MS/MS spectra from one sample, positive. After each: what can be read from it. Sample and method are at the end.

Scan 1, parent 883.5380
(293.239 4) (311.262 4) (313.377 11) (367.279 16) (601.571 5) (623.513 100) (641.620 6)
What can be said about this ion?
Likely the lipid PI 38:6 (C47H79O13P, [M+H]+). Retention 885 s.

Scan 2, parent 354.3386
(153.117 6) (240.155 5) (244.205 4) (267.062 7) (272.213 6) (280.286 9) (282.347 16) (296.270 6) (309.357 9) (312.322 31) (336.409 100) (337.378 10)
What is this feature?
Best ion formula, uncertain: C22H44NO2+. Some main peaks are unassigned, so the spectrum may be mixed. Retention 885 s.

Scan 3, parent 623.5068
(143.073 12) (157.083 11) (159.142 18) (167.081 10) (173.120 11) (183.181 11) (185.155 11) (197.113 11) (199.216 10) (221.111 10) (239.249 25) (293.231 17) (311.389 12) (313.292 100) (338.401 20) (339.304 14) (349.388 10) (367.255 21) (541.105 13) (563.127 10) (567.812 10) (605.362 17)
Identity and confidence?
The ion is C41H67O4+. A better scan would help confirm this. Some main peaks are unassigned, so the spectrum may be mixed. Retention 888 s.

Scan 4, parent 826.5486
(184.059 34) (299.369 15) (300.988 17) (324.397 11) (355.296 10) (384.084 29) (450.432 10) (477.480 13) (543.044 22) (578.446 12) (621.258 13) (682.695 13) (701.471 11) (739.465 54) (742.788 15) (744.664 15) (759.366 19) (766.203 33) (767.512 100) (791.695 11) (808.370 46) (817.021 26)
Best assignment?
Best ion formula, uncertain: C41H81NO13P+. This ion alone may not settle the call. Retention 884 s.

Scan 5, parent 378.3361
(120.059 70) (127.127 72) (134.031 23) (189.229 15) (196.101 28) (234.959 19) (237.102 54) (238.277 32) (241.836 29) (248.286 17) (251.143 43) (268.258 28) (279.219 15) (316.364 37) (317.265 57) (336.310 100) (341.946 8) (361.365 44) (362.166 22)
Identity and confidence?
The ion is C22H45NNaO2+. This ion alone may not settle the call. Some main peaks are unassigned, so the spectrum may be mixed. Retention 882 s.

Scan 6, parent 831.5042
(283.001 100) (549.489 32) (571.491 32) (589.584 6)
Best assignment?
Likely formula C41H77O13P ([M+Na]+, ion C41H77NaO13P+). Class: Glycerophospholipids. A better scan would help confirm this. Retention 891 s.

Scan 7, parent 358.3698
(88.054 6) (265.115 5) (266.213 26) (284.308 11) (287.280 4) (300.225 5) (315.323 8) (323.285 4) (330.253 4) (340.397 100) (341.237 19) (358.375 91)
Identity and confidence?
Best ion formula, uncertain: C22H48NO2+. Retention 890 s.

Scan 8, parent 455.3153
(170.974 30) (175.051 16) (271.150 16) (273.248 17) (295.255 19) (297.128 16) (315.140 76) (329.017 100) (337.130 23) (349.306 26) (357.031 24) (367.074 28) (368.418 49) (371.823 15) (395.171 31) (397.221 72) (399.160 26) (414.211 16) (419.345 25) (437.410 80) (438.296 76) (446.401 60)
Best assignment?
Best ion formula, uncertain: C27H44NaO4+. This ion alone may not settle the call. Some main peaks are unassigned, so the spectrum may be mixed. Retention 883 s.

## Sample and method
Species: Homo sapiens
MS platform: LTQ Orbitrap Velos
Study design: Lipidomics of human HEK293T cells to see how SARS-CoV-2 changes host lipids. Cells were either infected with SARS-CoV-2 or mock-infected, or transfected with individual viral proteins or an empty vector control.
Time: 48 h
Treatment: viral protein orf7a plasmid
Strain: HEK293T
Material: cells
Study: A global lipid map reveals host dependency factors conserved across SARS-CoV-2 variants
